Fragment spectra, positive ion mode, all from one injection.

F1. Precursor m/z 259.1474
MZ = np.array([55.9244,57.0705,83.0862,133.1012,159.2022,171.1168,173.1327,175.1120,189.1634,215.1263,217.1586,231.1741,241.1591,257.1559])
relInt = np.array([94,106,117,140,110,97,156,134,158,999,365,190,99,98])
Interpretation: Small ions: 171.1168 C13H15+, 133.1012 C10H13+, 83.0862 C6H11+. RT 1.1 min. CE 35.

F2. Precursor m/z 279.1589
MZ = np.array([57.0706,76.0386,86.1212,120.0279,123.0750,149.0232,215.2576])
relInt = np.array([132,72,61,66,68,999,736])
label = ["C4H9+","","","","","C8H5O3+ loss of C8H18O",""]
Interpretation: Tentatively Dibutyl phthalate, CCCCOC(=O)c1ccccc1C(=O)OCCCC or a related isomer (C16H22O4, [M+H]+). Likely class: Benzene and substituted derivatives. (p = 0.53). RT 0.6 min. CE 35.
Possible structures for C16H22O4 [M+H]+ (probability): Dibutyl phthalate, CCCCOC(=O)c1ccccc1C(=O)OCCCC 53% | Diisobutyl phthalate, CC(C)COC(=O)c1ccccc1C(=O)OCC(C)C 8% | Octyl hydrogen phthalate, CCCCCCCCOC(=O)c1ccccc1C(=O)O 6% | 2-Methyl butyl propyl phthalate, CCCOC(=O)c1ccccc1C(=O)OCC(C)CC 5% | not listed 28%

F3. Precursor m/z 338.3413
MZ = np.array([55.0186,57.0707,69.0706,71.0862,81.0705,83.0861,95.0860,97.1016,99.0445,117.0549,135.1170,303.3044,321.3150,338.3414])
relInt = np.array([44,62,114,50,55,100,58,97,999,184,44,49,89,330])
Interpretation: Ion formula C22H44NO+; adduct and structure open. Much of the strong signal is not assigned to this ion. The spectrum may be mixed. RT 1.5 min. CE 35.

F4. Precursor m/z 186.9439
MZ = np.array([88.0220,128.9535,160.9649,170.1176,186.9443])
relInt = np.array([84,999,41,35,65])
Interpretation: Reads as inorganic or metal-containing ion. (p = 0.80). RT 0.2 min. CE 35.

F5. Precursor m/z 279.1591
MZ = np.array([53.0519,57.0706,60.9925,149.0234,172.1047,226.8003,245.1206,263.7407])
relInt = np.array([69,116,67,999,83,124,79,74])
label = ["","C4H9+","CHO3+","C8H5O3+ loss of C8H18O","","","",""]
Interpretation: Tentatively Dibutyl phthalate, CCCCOC(=O)c1ccccc1C(=O)OCCCC or a related isomer (C16H22O4, [M+H]+). Likely class: Benzene and substituted derivatives. (p = 0.53). RT 1.0 min. CE 35.
Possible structures for C16H22O4 [M+H]+ (probability): Dibutyl phthalate, CCCCOC(=O)c1ccccc1C(=O)OCCCC 53% | Diisobutyl phthalate, CC(C)COC(=O)c1ccccc1C(=O)OCC(C)C 13% | MEHP, CCCCC(CC)COC(=O)c1ccccc1C(=O)O 4% | not listed 30%

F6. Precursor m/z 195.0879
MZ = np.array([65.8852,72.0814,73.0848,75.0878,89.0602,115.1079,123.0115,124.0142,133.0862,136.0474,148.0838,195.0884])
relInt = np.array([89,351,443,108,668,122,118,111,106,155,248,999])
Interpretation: Best ion formula, uncertain: C7H16NO3S+. What was isolated is the M+1 isotope of that ion. RT 1.0 min. CE 35.

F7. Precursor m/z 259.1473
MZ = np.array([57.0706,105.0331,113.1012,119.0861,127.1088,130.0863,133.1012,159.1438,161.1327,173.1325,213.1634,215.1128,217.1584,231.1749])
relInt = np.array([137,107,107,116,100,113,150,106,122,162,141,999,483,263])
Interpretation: Small ions: 133.1012 C10H13+, 130.0863 C6H12NO2+, 119.0861 C9H11+. RT 0.1 min. CE 35.

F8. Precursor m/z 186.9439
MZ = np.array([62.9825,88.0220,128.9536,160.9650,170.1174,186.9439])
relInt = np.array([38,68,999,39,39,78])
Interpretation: Reads as inorganic or metal-containing ion. (p = 0.80). RT 1.0 min. CE 35.

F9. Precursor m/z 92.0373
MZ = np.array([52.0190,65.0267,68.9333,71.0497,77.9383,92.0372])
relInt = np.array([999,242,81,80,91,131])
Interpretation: Mass differences fit HCN to 65.0267. RT 0.8 min. CE 35.

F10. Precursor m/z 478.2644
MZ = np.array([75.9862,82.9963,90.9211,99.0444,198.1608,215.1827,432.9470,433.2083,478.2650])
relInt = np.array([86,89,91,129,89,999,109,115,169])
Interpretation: Mass differences fit C2H7N to 433.2083. Small ions: 99.0444 C5H7O2+. RT 1.4 min. CE 35.

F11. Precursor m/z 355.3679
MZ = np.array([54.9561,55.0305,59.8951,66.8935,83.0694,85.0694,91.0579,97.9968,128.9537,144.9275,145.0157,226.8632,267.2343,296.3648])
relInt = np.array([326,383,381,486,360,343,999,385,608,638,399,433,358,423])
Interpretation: Ion formula C22H47N2O+; adduct and structure open. Another ion of the same compound would help confirm this. Much of the strong signal is not assigned to this ion. RT 1.2 min. CE 35.

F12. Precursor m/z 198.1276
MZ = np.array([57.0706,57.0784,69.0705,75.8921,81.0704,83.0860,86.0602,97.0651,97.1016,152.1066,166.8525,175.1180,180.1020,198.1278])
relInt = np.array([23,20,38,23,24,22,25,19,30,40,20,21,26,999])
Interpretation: Best ion formula, uncertain: C14H16N+. A better scan would help confirm this. The spectrum may be mixed. RT 0.6 min. CE 35.

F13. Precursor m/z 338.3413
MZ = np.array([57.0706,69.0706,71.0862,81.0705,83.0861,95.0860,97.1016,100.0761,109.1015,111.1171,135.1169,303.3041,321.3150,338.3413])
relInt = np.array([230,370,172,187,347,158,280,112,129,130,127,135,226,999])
label = ["C4H9+","C5H9+","C5H11+","C6H9+","C6H11+","C7H11+","C7H13+","C5H10NO+","C8H13+","C8H15+","C10H15+","","C22H41O+ loss of NH3","precursor"]
Interpretation: Ion C22H44NO+, likely [M+H]+ of C22H43NO; structure open. (p = 0.94). RT 0.9 min. CE 35.

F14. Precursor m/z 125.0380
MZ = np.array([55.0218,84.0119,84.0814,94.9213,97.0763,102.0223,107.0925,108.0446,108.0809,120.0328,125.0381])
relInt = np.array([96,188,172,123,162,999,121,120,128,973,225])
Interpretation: No confident match or formula. The spectrum may be mixed. RT 1.0 min. CE 35.

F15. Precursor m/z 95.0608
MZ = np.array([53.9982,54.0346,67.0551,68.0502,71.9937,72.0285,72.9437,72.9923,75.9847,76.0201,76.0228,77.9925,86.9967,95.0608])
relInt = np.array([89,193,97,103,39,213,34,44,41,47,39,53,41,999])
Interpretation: Mass differences fit HCN to 68.0502. RT 0.1 min. CE 35.

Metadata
Acquired on: Q Exactive
Study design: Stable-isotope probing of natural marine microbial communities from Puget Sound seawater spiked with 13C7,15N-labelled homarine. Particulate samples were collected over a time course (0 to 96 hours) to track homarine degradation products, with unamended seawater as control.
Run type: pooled QC
Method: HILIC positive mode DDA
Run details: material: Marine particulate matter; chromatography: HILIC; SeQuant ZIC- pHILIC (150 x 2.1mm,5um)
Project: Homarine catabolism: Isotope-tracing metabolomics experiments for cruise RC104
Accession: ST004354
